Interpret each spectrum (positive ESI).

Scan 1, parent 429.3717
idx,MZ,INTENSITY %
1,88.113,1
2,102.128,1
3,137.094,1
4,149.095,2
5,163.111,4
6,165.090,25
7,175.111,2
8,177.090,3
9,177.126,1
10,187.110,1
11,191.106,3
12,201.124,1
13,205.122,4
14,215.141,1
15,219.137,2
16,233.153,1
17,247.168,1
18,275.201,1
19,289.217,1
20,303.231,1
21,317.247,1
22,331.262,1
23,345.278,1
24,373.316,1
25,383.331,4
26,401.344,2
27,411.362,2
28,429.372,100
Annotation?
Losses from the precursor: C2H6O to 383.331. Candidate ion formulas, none certain: C29H49O2+ (86% of fragment height); C24H49N2O4+ (68% of fragment height). Under C29H49O2+: main product ions: 411.362 C29H47O+, 401.344 C27H45O2+, 383.331 C27H43O+, 289.217 C19H29O2+, 219.137 C14H19O2+, 215.141 C15H19O+, 205.122 C13H17O2+, 191.106 C12H15O2+, 177.090 C11H13O2+, 175.111 C12H15O+, 165.090 C10H13O2+, 163.111 C11H15O+, 149.095 C10H13O+. Elutes at 722 s.

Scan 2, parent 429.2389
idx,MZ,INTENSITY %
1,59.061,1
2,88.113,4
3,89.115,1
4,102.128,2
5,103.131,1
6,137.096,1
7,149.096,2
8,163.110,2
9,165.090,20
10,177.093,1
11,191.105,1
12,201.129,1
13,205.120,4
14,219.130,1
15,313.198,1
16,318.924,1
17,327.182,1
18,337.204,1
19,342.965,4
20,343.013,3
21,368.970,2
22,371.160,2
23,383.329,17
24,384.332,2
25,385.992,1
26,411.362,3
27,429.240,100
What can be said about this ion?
Low-mass fragments fit 102.128 C6H16N+, 88.113 C5H14N+. Elutes at 959 s.

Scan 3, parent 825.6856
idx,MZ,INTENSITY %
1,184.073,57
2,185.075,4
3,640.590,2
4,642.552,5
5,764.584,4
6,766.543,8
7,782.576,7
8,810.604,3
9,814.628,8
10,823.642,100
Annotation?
Best ion formula, uncertain: C48H94N2O6P+. Elutes at 461 s.

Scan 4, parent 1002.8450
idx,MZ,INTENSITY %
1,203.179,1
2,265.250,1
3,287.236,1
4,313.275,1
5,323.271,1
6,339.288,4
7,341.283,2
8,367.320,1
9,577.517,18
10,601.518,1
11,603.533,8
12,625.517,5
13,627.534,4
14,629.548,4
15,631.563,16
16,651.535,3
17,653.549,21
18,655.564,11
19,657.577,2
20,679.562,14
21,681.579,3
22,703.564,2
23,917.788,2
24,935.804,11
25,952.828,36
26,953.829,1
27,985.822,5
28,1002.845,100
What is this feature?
Best ion formula, uncertain: C65H112NO6+. Class: Glycerolipids. Elutes at 639 s.
Assigned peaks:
  1002.845: C65H112NO6+ (precursor)
  985.822: C65H109O6+ (loss of NH3)
  952.828: C61H110NO6+ (loss of C4H2)
  935.804: C61H107O6+ (loss of C4H5N)
  917.788: C61H105O5+ (loss of C4H7NO)
  703.564: C47H75O4+
  681.579: C45H77O4+
  679.562: C45H75O4+
  657.577: C43H77O4+
  655.564: C43H75O4+
  653.549: C43H73O4+
  651.535: C43H71O4+
  631.563: C41H75O4+
  629.548: C41H73O4+
  627.534: C41H71O4+
  625.517: C41H69O4+
  603.533: C39H71O4+
  577.517: C37H69O4+
  341.283: C24H37O+
  339.288: C21H39O3+

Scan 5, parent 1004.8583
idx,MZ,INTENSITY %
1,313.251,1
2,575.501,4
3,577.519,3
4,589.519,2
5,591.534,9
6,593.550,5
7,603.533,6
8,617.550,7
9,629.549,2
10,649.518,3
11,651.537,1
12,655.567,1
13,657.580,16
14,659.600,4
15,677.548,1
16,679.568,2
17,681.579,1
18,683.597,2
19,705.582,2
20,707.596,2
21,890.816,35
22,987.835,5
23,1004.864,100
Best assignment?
Best ion formula, uncertain: C65H114NO6+. Elutes at 649 s.
Assigned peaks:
  1004.864: C65H114NO6+ (precursor)
  987.835: C65H111O6+ (loss of NH3)
  707.596: C47H79O4+
  705.582: C47H77O4+
  683.597: C45H79O4+
  679.568: C45H75O4+
  659.600: C43H79O4+
  657.580: C43H77O4+
  649.518: C43H69O4+
  629.549: C41H73O4+
  617.550: C40H73O4+
  603.533: C39H71O4+
  593.550: C38H73O4+
  591.534: C38H71O4+
  589.519: C38H69O4+
  577.519: C37H69O4+
  575.501: C37H67O4+

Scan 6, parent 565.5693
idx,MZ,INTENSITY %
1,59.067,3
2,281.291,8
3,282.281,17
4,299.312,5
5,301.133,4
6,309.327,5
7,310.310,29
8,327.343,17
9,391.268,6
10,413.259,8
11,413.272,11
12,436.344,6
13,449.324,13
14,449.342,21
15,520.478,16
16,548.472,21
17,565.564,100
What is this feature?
The ion is C36H73N2O2+. This scan alone may not settle the call. Elutes at 467 s.

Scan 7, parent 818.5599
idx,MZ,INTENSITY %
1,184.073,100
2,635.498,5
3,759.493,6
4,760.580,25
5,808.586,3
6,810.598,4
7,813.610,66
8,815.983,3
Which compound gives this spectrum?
Best ion formula, uncertain: C45H82NNaO8P+. Another ion of the same compound would help confirm this. Elutes at 401 s.
Assigned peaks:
  759.493: C42H73NaO8P+ (loss of C3H9N)

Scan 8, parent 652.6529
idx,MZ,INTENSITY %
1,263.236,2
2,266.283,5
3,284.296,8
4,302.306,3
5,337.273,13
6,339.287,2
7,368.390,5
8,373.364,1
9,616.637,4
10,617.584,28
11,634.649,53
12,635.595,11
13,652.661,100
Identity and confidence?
Tentatively the lipid Cer 42:0;O2 (C42H85NO3, [M+H]+). Elutes at 550 s.
Assigned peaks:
  652.661: C42H86NO3+ (precursor)
  634.649: C42H84NO2+ (loss of H2O)
  616.637: C42H82NO+ (loss of 2 H2O)
  368.390: C24H50NO+
  302.306: C18H40NO2+
  284.296: C18H38NO+
  266.283: C18H36N+
  263.236: C18H31O+

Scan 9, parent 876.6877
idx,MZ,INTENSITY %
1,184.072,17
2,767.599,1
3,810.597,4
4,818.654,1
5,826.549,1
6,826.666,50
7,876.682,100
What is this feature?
C52H95NO7P+; most likely C52H94NO7P as [M+H]+. No structure assigned. Elutes at 489 s.
Assigned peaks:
  876.682: C52H95NO7P+ (precursor)
  826.666: C48H93NO7P+ (loss of C4H2)
  184.072: C5H15NO4P+

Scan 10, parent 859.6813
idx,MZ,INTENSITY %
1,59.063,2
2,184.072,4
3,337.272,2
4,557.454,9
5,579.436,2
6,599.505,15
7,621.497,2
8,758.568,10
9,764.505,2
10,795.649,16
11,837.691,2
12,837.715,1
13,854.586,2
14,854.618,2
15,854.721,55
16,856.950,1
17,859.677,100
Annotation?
The ion is C54H92NaO6+. Another ion of the same compound would help confirm this. Elutes at 583 s.

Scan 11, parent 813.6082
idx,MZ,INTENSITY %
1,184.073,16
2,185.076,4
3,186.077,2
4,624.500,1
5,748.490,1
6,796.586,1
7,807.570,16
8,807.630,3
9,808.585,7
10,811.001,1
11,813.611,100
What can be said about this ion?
Best ion formula, uncertain: C45H86N2O8P+. This scan alone may not settle the call. Elutes at 401 s.

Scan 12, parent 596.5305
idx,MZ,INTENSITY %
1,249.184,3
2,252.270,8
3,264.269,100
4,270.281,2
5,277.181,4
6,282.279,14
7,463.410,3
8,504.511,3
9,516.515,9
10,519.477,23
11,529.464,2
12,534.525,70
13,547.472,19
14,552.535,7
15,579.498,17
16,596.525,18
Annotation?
The ion is C36H70NO5+. Class: Glycerolipids. This scan alone may not settle the call. Elutes at 438 s.
Assigned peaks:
  596.525: C36H70NO5+ (precursor)
  579.498: C36H67O5+ (loss of NH3)
  552.535: C35H70NO3+ (loss of CO2)
  547.472: C35H63O4+ (loss of CH7NO)
  534.525: C35H68NO2+ (loss of CH2O3)
  519.477: C34H63O3+ (loss of C2H7NO2)
  516.515: C35H66NO+ (loss of CH4O4)
  282.279: C18H36NO+
  277.181: C17H25O3+
  264.269: C18H34N+
  252.270: C17H34N+

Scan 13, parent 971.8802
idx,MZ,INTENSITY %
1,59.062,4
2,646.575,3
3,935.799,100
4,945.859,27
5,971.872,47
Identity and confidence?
Best ion formula, uncertain: C61H115N2O6+. Another ion of the same compound would help confirm this. Much of the strong signal is not assigned to this ion. Elutes at 657 s.

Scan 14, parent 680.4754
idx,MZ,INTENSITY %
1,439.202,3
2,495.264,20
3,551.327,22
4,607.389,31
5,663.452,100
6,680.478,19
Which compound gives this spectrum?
Likely Tris(2,4-di-tert-butylphenyl)phosphate, CC(C)(C)c1ccc(OP(=O)(Oc2ccc(C(C)(C)C)cc2C(C)(C)C)Oc2ccc(C(C)(C)C)cc2C(C)(C)C)c(C(C)(C)C)c1 (C42H63O4P, [M+NH4]+). Class: Organic phosphoric acids and derivatives. Elutes at 805 s.
Candidates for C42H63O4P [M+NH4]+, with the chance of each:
  Tris(2,4-di-tert-butylphenyl)phosphate, CC(C)(C)c1ccc(OP(=O)(Oc2ccc(C(C)(C)C)cc2C(C)(C)C)Oc2ccc(C(C)(C)C)cc2C(C)(C)C)c(C(C)(C)C)c1, p=0.73
  tris(3,5-ditert-butylphenyl) phosphate, CC(C)(C)c1cc(OP(=O)(Oc2cc(C(C)(C)C)cc(C(C)(C)C)c2)Oc2cc(C(C)(C)C)cc(C(C)(C)C)c2)cc(C(C)(C)C)c1, p=0.04
  not listed, p=0.23
Assigned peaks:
  680.478: C42H67NO4P+ (precursor)
  663.452: C42H64O4P+ (loss of NH3)
  607.389: C38H56O4P+ (loss of C4H11N)
  551.327: C34H48O4P+ (loss of C8H19N)
  495.264: C30H40O4P+ (loss of C12H27N)

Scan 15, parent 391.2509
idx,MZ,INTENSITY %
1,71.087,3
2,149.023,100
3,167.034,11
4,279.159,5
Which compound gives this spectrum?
Candidate ion formulas, none certain: C23H35O5+ (94% of fragment height). Elutes at 847 s.

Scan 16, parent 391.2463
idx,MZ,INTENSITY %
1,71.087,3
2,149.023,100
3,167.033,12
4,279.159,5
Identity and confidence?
Candidate ion formulas, none certain: C23H35O5+ (86% of fragment height). Elutes at 673 s.

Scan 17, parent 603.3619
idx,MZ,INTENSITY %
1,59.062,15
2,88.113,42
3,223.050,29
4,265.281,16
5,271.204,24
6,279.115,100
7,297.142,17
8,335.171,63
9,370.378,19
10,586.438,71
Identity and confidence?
Low-mass fragments fit 88.113 C5H14N+, 59.062 C2H7N2+. Elutes at 443 s.

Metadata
Organism: Mus musculus
Time: 10 months
Material: plasma
Treatment: maternal Mediterranean diet plus BPA
Study: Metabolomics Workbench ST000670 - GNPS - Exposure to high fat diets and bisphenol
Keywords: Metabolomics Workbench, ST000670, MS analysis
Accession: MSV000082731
